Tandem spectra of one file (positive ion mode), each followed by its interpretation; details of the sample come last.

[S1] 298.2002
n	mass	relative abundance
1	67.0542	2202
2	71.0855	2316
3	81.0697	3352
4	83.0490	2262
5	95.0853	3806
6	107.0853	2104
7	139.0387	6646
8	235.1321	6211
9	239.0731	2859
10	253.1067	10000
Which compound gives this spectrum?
Best ion formula, uncertain: C16H28NO4+. Estimated probability 0.59. It comes off at 246 s.
Annotated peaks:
67.0542: C5H7+
71.0855: C5H11+
81.0697: C6H9+
83.0490: C5H7O+
95.0853: C7H11+
107.0853: C8H11+
139.0387: C7H7O3+
235.1321: C14H19O3+

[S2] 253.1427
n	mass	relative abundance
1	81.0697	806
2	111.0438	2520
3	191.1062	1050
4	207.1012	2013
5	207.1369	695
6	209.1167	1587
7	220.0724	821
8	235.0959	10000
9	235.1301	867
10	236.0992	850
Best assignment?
Likely formula C14H20O4 ([M+H]+, ion C14H21O4+). It comes off at 246 s.

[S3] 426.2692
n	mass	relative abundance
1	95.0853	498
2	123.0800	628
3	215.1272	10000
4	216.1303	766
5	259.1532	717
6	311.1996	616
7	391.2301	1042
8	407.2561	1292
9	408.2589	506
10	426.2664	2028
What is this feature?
Best ion formula, uncertain: C19H40NO9+. Estimated probability 0.77. It comes off at 247 s.
Annotated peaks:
95.0853: C7H11+
123.0800: C8H11O+
215.1272: C11H19O4+
426.2664: precursor

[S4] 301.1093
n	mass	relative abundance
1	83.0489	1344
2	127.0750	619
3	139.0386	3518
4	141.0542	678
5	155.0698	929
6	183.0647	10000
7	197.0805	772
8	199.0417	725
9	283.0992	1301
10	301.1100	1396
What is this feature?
Formula candidates: C14H21O5S+ (79% of fragment height). Neutral losses: H2O to 283.0992. Small ions: 155.0698 C8H11O3+, 141.0542 C7H9O3+, 139.0386 C7H7O3+, 127.0750 C7H11O2+, 83.0489 C5H7O+. It comes off at 249 s.

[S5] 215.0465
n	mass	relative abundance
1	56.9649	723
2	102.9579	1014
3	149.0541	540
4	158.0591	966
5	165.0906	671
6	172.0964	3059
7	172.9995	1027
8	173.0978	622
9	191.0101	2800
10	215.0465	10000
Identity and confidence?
Neutral losses: C3H6 to 172.9995. It comes off at 250 s.

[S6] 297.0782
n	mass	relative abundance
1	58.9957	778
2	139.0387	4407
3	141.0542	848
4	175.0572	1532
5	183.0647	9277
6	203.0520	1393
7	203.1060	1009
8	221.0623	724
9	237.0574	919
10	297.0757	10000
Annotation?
Formula candidates: C14H17O5S+ (82% of fragment height). Top candidate: [M+H]+ of C14H16O5S. Under C14H17O5S+: fragments: 237.0574 C12H13O3S+, 221.0623 C12H13O2S+, 203.1060 C13H15O2+, 203.0520 C12H11OS+, 183.0647 C9H11O4+, 175.0572 C11H11S+, 141.0542 C7H9O3+, 139.0387 C7H7O3+, 58.9957 C2H3S+. It comes off at 250 s.

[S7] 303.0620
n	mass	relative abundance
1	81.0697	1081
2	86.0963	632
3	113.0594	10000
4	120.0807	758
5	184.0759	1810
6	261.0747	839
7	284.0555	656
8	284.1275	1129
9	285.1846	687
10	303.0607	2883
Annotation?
Small ions: 113.0594 C6H9O2+, 86.0963 C5H12N+, 81.0697 C6H9+. It comes off at 251 s.

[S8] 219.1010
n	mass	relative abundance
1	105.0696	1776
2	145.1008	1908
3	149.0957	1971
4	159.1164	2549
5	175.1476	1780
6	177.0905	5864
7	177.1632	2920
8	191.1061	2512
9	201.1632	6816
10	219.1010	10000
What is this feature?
Best ion formula, uncertain: C13H15O3+. Estimated probability 0.71. It comes off at 252 s.
Annotated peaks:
105.0696: C8H9+
145.1008: C11H13+
149.0957: C10H13O+
177.0905: C11H13O2+
191.1061: C12H15O2+
219.1010: precursor

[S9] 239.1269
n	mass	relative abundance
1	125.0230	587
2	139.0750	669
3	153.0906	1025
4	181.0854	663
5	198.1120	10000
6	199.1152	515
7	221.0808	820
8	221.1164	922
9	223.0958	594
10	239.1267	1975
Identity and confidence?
Likely formula C13H18O4 ([M+H]+, ion C13H19O4+). Much of the strong signal is not assigned to this ion. It comes off at 252 s.

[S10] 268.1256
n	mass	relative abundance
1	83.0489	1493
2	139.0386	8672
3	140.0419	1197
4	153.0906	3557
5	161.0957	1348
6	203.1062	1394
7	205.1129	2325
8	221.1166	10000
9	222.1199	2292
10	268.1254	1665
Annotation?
Small ions: 83.0489 C5H7O+. It comes off at 253 s.

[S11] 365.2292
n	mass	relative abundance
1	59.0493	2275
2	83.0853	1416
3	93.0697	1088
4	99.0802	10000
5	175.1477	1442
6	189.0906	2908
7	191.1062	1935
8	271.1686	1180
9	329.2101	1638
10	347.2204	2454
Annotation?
Best ion formula, uncertain: C19H34NaO5+. This ion alone may not settle the call. Estimated probability 0.78. It comes off at 254 s.
Annotated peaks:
59.0493: C3H7O+
83.0853: C6H11+
93.0697: C7H9+
99.0802: C6H11O+
175.1477: C13H19+
189.0906: C12H13O2+
191.1062: C12H15O2+

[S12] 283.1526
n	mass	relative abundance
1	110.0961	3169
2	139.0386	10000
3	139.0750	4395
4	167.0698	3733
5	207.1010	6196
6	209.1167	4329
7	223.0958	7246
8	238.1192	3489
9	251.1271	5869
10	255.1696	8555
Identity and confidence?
Neutral losses: CH4O to 251.1271. Small ions: 139.0386 C7H7O3+, 110.0961 C7H12N+. It comes off at 254 s.

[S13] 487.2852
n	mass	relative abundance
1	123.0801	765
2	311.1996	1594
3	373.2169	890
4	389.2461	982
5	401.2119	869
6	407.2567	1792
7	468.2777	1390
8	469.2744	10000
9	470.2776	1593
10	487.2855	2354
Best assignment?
Neutral losses: H2O to 469.2744. Small ions: 123.0801 C8H11O+. It comes off at 254 s.

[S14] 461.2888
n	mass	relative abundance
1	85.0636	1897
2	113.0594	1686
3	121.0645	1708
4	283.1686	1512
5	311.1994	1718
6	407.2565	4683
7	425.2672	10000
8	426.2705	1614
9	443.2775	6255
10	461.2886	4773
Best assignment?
Likely formula C27H40O6 ([M+H]+, ion C27H41O6+). Estimated probability 0.76. It comes off at 255 s.
Annotated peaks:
85.0636: C5H9O+
113.0594: C6H9O2+
121.0645: C8H9O+
283.1686: C19H23O2+
311.1994: C21H27O2+
407.2565: C27H35O3+
425.2672: C27H37O4+
443.2775: C27H39O5+
461.2886: precursor

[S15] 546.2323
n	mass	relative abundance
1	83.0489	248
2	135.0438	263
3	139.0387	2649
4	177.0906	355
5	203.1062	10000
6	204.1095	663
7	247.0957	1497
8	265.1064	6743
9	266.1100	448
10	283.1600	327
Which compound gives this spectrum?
Likely formula C14H16O5 ([2M+NH4]+, ion C28H36NO10+). This ion alone may not settle the call. Estimated probability 0.82. It comes off at 256 s.
Annotated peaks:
139.0387: C7H7O3+
203.1062: C13H15O2+
247.0957: C14H15O4+
265.1064: C14H17O5+

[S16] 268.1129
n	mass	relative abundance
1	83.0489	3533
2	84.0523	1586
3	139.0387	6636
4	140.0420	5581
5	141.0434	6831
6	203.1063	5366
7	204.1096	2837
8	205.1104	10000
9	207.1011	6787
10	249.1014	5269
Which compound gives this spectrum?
Small ions: 83.0489 C5H7O+. It comes off at 258 s.

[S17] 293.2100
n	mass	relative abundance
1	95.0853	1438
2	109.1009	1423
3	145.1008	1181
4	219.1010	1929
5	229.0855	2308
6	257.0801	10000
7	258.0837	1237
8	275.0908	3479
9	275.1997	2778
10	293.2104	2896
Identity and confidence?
Ion formula C18H29O3+; adduct and structure open. Much of the strong signal is not assigned to this ion. It comes off at 262 s.

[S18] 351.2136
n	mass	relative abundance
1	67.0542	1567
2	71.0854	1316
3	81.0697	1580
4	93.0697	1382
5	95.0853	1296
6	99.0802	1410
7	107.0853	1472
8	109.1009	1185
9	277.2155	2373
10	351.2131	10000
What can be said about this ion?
Likely formula C18H32O5 ([M+Na]+, ion C18H32NaO5+). This scan alone may not settle the call. Estimated probability 0.89. It comes off at 262 s.
Annotated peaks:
67.0542: C5H7+
71.0854: C5H11+
81.0697: C6H9+
93.0697: C7H9+
95.0853: C7H11+
99.0802: C6H11O+
107.0853: C8H11+
109.1009: C8H13+
277.2155: C18H29O2+
351.2131: precursor

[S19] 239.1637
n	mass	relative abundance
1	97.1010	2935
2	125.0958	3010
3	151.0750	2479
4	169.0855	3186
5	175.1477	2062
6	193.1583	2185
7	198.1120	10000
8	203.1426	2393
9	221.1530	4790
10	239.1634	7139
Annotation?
Ion formula C14H23O3+; adduct and structure open. Estimated probability 0.99. It comes off at 263 s.
Annotated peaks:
97.1010: C7H13+
125.0958: C8H13O+
151.0750: C9H11O2+
169.0855: C9H13O3+
175.1477: C13H19+
193.1583: C13H21O+
203.1426: C14H19O+
221.1530: C14H21O2+
239.1634: precursor

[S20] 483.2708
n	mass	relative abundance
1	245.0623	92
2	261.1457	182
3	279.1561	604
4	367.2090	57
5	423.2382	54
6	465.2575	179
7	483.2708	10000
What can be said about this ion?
Best ion formula, uncertain: C27H40NaO6+. Estimated probability 0.54. It comes off at 263 s.
Annotated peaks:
261.1457: C14H22NaO3+
279.1561: C14H24NaO4+
367.2090: C18H32NaO6+
483.2708: precursor

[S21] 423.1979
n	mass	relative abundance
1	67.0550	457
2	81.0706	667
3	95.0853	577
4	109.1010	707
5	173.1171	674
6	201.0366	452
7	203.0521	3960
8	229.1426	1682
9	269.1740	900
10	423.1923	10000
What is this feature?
Formula candidates: C20H32NaO8+ (83% of fragment height). Small ions: 173.1171 C9H17O3+, 109.1010 C8H13+, 95.0853 C7H11+. It comes off at 264 s.

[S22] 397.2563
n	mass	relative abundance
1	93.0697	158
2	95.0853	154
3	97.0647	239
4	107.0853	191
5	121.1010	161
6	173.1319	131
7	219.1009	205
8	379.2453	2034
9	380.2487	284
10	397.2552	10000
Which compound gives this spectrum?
Likely formula C20H38O6 ([M+Na]+, ion C20H38NaO6+). Class: Prenol lipids. Estimated probability 0.90. It comes off at 264 s.
Annotated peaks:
93.0697: C7H9+
95.0853: C7H11+
97.0647: C6H9O+
107.0853: C8H11+
173.1319: C13H17+
379.2453: C20H36NaO5+
397.2552: precursor

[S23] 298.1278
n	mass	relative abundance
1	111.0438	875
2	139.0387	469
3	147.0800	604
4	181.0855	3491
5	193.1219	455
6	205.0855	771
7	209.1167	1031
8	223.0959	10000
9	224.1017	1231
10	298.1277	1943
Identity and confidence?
Best ion formula, uncertain: C14H20NO6+. Estimated probability 0.81. It comes off at 264 s.
Annotated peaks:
111.0438: C6H7O2+
139.0387: C7H7O3+
147.0800: C10H11O+
181.0855: C10H13O3+
193.1219: C12H17O2+
205.0855: C12H13O3+
209.1167: C12H17O3+
223.0959: C12H15O4+
298.1277: precursor

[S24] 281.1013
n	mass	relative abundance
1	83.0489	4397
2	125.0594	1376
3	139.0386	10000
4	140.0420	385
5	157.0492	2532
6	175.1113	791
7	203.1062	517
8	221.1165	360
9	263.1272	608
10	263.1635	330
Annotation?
Likely formula C14H16O6 ([M+H]+, ion C14H17O6+). Estimated probability 0.84. It comes off at 264 s.
Annotated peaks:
83.0489: C5H7O+
125.0594: C7H9O2+
139.0386: C7H7O3+
157.0492: C7H9O4+
175.1113: C12H15O+
203.1062: C13H15O2+

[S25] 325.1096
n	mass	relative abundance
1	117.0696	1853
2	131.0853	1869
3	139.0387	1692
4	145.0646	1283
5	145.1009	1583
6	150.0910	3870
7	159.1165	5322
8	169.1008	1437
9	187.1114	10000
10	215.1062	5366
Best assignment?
Best ion formula, uncertain: C16H21O5S+. Estimated probability 0.60. It comes off at 265 s.
Annotated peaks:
117.0696: C9H9+
131.0853: C10H11+
139.0387: C7H7O3+
145.0646: C10H9O+
145.1009: C11H13+
159.1165: C12H15+
169.1008: C13H13+
187.1114: C13H15O+
215.1062: C14H15O2+

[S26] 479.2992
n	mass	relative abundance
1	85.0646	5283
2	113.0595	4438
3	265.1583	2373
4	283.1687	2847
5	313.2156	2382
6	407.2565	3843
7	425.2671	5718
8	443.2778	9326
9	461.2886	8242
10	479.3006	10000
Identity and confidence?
Likely formula C27H42O7 ([M+H]+, ion C27H43O7+). Class: Steroids and steroid derivatives. Estimated probability 0.82. It comes off at 265 s.
Annotated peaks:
85.0646: C5H9O+
113.0595: C6H9O2+
313.2156: C21H29O2+
407.2565: C27H35O3+
425.2671: C27H37O4+
443.2778: C27H39O5+
461.2886: C27H41O6+
479.3006: precursor

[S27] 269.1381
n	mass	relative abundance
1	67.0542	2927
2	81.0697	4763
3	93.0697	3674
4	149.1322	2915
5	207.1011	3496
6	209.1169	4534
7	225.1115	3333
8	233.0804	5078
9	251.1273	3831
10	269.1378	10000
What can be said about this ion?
Likely formula C14H20O5 ([M+H]+, ion C14H21O5+). This scan alone may not settle the call. Estimated probability 0.87. It comes off at 265 s.
Annotated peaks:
67.0542: C5H7+
81.0697: C6H9+
93.0697: C7H9+
149.1322: C11H17+
207.1011: C12H15O3+
209.1169: C12H17O3+
225.1115: C12H17O4+
251.1273: C14H19O4+
269.1378: precursor
Ranked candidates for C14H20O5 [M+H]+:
COc1cc(C(C)=CC(C)(O)C(C)O)oc(=O)c1C, p=0.16
COc1cc(C(C)(O)C=C(C)C(C)O)oc(=O)c1C, p=0.03
other, p=0.81

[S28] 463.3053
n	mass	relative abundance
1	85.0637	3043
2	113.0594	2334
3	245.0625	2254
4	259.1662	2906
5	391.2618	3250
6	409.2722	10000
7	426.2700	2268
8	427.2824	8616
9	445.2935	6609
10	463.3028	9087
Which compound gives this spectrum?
Best ion formula, uncertain: C27H43O6+. This scan alone may not settle the call. Estimated probability 0.80. It comes off at 266 s.
Annotated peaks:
85.0637: C5H9O+
113.0594: C6H9O2+
391.2618: C27H35O2+
409.2722: C27H37O3+
427.2824: C27H39O4+
445.2935: C27H41O5+
463.3028: precursor

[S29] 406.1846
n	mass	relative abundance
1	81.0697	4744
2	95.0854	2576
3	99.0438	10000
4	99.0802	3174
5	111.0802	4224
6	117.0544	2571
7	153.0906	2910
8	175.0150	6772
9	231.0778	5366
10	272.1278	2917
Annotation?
Likely formula C21H27NO7 ([M+H]+, ion C21H28NO7+). Estimated probability 0.84. It comes off at 267 s.
Annotated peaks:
81.0697: C6H9+
95.0854: C7H11+
99.0438: C5H7O2+
99.0802: C6H11O+
111.0802: C7H11O+
117.0544: C5H9O3+
153.0906: C9H13O2+
272.1278: C16H18NO3+

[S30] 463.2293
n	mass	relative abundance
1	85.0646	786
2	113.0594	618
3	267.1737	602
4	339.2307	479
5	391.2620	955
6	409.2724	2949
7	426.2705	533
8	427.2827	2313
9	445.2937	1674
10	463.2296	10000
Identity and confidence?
Ion formula C23H36NaO8+; adduct and structure open. This scan alone may not settle the call. It comes off at 267 s.

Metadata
Sample origin: Alternaria
Instrument: Q Exactive
Preparation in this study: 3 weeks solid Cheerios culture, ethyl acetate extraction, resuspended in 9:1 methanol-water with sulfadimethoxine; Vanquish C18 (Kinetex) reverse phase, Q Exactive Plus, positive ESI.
Time: 3 weeks
Extract: ethyl acetate
Method: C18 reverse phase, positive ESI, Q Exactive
Material: fungal culture extract
Title: Chemical and Genetic Fungal Diversity
MassIVE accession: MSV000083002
